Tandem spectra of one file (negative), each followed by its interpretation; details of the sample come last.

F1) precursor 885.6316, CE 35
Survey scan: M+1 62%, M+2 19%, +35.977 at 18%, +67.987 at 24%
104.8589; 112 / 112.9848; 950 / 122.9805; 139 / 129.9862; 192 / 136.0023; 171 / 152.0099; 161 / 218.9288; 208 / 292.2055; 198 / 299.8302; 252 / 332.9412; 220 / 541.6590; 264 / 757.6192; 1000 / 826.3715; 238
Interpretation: Best ion formula, uncertain: C46H91N2NaO10P-. Another ion of the same compound would help confirm this. (p = 0.80). tR 519 s.

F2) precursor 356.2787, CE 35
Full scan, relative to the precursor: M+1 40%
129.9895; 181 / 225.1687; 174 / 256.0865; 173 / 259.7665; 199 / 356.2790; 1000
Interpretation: Best ion formula, uncertain: C20H38NO4-. May be an in-source fragment. tR 521 s.

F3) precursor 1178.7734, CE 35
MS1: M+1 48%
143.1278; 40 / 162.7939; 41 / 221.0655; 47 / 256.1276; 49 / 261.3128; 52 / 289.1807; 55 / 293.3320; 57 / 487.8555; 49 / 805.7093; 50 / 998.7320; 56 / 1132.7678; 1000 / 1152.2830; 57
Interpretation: Losses from the precursor: CH2O2 to 1132.7678. The ion is C61H112NO20-. A better scan would help confirm this. (p = 0.97). tR 521 s.

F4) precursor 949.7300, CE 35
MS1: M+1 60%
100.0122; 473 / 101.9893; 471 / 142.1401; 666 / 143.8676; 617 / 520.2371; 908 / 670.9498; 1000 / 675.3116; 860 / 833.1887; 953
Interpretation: Best ion formula, uncertain: C63H97O6-. A better scan would help confirm this. Some main peaks are unassigned, so the spectrum may be mixed. tR 521 s.

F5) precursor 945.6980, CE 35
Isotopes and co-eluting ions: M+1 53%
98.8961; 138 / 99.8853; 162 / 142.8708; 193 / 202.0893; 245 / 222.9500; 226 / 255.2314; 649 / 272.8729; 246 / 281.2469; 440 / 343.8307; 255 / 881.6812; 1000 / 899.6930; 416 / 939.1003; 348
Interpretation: Losses from the precursor: CH2O2 to 899.6930, CH2O2 + H2O to 881.6812. Best ion formula, uncertain: C56H97O11-. A better scan would help confirm this. (p = 0.87). tR 522 s.

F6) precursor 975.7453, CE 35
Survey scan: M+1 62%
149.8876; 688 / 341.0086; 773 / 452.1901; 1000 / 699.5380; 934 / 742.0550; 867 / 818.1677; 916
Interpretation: Best ion formula, uncertain: C65H99O6-. Some main peaks are unassigned, so the spectrum may be mixed. tR 522 s.

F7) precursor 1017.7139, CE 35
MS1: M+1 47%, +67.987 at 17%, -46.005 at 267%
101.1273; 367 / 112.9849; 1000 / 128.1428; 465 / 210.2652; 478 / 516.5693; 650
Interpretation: Best ion formula, uncertain: C59H101O13-. Another ion of the same compound would help confirm this. Some main peaks are unassigned, so the spectrum may be mixed. tR 522 s.

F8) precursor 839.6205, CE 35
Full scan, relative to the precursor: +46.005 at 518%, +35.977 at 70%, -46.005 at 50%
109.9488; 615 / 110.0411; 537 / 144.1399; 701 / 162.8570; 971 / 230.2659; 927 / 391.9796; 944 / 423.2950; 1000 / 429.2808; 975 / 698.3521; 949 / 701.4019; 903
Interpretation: The ion is C45H89N2NaO8P-. Another ion of the same compound would help confirm this. Some main peaks are unassigned, so the spectrum may be mixed. tR 522 s.

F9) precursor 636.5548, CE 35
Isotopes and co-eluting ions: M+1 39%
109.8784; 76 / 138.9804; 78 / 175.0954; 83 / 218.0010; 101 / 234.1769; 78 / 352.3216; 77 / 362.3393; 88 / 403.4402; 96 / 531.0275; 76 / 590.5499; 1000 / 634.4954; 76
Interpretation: Losses from the precursor: CH2O2 to 590.5499. Main product ions: 590.5499 C38H72NO3-, 362.3393 C24H44NO-, 352.3216 C22H42NO2-, 175.0954 C8H15O4-. Best ion formula, uncertain: C39H74NO5-. (p = 0.75). tR 523 s.

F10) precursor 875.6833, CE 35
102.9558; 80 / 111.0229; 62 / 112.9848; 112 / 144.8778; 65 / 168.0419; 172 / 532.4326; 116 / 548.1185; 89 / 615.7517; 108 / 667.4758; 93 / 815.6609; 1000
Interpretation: Losses from the precursor: C2H4O2 to 815.6609. Assigned ions: 815.6609 C46H92N2O7P-, 168.0419 C4H11NO4P-. Tentatively the lipid SM 42:1;O3 (C47H95N2O7P, [M+HCOO]-). (p = 0.68). tR 524 s.

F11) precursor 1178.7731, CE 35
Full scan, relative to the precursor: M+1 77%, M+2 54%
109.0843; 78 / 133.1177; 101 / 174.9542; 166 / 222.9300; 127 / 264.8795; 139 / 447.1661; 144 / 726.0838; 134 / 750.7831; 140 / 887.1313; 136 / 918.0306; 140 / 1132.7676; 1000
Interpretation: Losses from the precursor: CH2O2 to 1132.7676. Best ion formula, uncertain: C58H104N11O14-. (p = 0.69). tR 524 s.

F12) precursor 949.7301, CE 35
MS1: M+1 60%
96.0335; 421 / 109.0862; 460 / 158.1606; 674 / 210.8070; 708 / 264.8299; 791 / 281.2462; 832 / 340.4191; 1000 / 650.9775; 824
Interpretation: Best ion formula, uncertain: C63H97O6-. A better scan would help confirm this. Some main peaks are unassigned, so the spectrum may be mixed. tR 525 s.

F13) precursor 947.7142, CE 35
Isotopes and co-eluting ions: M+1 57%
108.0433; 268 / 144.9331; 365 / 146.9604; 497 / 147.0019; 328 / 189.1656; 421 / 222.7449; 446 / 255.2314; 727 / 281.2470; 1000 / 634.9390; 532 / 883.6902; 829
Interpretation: Losses from the precursor: CH2O2 + H2O to 883.6902. Best ion formula, uncertain: C56H97O11-. The selected precursor is its M+2 isotope peak. tR 525 s.

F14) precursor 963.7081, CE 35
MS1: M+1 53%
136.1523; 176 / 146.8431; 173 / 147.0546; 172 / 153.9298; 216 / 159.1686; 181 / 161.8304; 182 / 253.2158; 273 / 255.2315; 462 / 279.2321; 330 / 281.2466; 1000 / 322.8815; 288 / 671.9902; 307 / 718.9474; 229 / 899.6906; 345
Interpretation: Losses from the precursor: CH2O2 + H2O to 899.6906. Best ion formula, uncertain: C56H99O12-. Another ion of the same compound would help confirm this. (p = 0.53). tR 525 s.

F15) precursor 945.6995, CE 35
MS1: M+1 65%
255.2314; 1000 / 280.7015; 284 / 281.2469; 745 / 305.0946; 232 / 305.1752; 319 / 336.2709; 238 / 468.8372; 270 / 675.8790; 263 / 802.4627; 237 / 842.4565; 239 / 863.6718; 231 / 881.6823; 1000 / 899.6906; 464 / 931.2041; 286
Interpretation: Losses from the precursor: CH2O2 to 899.6906, CH2O2 + H2O to 881.6823. Best ion formula, uncertain: C56H97O11-. A better scan would help confirm this. (p = 0.87). tR 525 s.

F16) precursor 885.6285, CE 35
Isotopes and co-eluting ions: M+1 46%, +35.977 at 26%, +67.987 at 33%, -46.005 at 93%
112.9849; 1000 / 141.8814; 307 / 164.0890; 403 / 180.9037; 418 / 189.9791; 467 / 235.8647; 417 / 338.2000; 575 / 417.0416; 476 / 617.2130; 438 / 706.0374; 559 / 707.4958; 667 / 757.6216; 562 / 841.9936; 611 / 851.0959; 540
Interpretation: Best ion formula, uncertain: C46H91N2NaO10P-. Another ion of the same compound would help confirm this. tR 525 s.

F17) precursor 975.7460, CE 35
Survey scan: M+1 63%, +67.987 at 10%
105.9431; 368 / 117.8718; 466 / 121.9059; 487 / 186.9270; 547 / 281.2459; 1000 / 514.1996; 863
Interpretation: Best ion formula, uncertain: C65H99O6-. A better scan would help confirm this. Some main peaks are unassigned, so the spectrum may be mixed. tR 525 s.

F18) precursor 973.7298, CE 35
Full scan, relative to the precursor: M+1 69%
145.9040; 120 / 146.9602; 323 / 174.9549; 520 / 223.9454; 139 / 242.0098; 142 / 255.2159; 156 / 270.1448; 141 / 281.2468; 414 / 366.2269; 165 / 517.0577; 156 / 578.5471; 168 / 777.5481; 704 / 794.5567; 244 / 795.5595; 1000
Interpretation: The ion is C58H101O11-. A better scan would help confirm this. (p = 0.94). tR 525 s.

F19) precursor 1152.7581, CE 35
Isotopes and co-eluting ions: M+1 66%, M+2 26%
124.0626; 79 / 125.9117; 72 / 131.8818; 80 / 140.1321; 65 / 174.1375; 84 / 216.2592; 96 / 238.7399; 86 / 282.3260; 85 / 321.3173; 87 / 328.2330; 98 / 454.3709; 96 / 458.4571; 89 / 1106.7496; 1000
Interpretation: Losses from the precursor: CH2O2 to 1106.7496. The ion is C59H110NO20-. A better scan would help confirm this. (p = 0.96). tR 526 s.

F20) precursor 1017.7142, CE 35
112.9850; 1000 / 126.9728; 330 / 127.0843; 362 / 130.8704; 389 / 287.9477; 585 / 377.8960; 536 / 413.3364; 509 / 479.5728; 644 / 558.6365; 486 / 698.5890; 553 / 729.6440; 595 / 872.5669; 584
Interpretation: Best ion formula, uncertain: C59H101O13-. Another ion of the same compound would help confirm this. Some main peaks are unassigned, so the spectrum may be mixed. The spectrum may be mixed. tR 526 s.

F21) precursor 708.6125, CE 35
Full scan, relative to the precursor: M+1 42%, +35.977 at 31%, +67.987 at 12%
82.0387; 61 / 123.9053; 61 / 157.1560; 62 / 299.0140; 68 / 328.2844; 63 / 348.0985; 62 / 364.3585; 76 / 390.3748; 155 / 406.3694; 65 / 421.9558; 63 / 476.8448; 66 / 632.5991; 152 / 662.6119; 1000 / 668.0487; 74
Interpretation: Fragments: 662.6119 C42H80NO4-, 632.5991 C41H78NO3-, 406.3694 C26H48NO2-, 390.3748 C26H48NO-, 364.3585 C24H46NO-, 328.2844 C19H38NO3-. Best ion formula, uncertain: C43H82NO6-. (p = 0.83). tR 526 s.

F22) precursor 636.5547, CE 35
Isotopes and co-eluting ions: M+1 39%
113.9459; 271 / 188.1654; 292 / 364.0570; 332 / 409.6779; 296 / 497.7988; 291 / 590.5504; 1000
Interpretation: Losses from the precursor: CH2O2 to 590.5504. Fragment formulas: 590.5504 C38H72NO3-, 188.1654 C10H22NO2-. Best ion formula, uncertain: C39H74NO5-. (p = 0.69). tR 526 s.

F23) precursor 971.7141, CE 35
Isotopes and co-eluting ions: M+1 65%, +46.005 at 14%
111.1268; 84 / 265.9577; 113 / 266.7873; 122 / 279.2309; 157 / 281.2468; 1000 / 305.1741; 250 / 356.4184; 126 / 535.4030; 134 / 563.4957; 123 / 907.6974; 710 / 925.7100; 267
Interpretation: Losses from the precursor: CH2O2 to 925.7100, CH2O2 + H2O to 907.6974. Fragment formulas: 925.7100 C57H97O9-, 907.6974 C57H95O8-, 281.2468 C18H33O2-. Best ion formula, uncertain: C58H99O11-. (p = 0.82). tR 526 s.

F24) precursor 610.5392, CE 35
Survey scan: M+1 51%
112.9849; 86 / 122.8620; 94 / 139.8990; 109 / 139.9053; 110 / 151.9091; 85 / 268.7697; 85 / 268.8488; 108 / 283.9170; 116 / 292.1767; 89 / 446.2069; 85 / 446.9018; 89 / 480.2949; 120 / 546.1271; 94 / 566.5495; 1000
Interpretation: Reads as inorganic or metal-containing ion. (p = 0.65). tR 527 s.

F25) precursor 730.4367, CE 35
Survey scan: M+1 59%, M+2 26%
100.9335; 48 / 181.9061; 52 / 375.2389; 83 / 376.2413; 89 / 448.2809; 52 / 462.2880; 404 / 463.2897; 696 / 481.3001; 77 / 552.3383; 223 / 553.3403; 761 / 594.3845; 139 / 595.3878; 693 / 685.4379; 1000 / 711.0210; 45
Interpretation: Formula candidates: C37H64NO13-, score 0.18. tR 527 s.

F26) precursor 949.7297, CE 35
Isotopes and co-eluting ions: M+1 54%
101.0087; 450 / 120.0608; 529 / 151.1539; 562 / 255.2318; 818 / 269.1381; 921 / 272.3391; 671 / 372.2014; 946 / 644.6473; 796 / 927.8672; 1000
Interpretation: Main product ions: 269.1381 C14H21O5-, 255.2318 C16H31O2-. Best ion formula, uncertain: C63H97O6-. Some main peaks are unassigned, so the spectrum may be mixed. tR 528 s.

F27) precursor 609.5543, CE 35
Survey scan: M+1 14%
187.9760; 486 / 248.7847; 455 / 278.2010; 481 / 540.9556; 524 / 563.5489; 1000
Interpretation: Losses from the precursor: CH2O2 to 563.5489. Best ion formula, uncertain: C37H73N2O4-. (p = 0.62). tR 529 s.

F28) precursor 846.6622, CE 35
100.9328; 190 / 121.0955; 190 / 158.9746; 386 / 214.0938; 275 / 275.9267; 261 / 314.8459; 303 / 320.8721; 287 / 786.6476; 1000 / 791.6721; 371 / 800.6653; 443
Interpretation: Fragments: 800.6653 C46H90NO9-, 786.6476 C45H88NO9-. Tentatively the lipid HexCer 39:0;O3 (C45H89NO9, [M+CH3COO]-). Some main peaks are unassigned, so the spectrum may be mixed. tR 529 s.

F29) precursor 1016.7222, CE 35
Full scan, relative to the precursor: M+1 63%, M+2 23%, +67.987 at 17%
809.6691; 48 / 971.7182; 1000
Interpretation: Best ion formula, uncertain: C55H102NO15-. (p = 0.67). tR 530 s.

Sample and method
Source: Homo sapiens
Instrument: Obitrap ID-X Tribrid
Run details: material: tibial bone; method: HILIC, negative ESI, metabolomics; clinical group: deceased body donor; time: 2-10 days (fresh, pre-placement); decomposition stage: Fresh
Data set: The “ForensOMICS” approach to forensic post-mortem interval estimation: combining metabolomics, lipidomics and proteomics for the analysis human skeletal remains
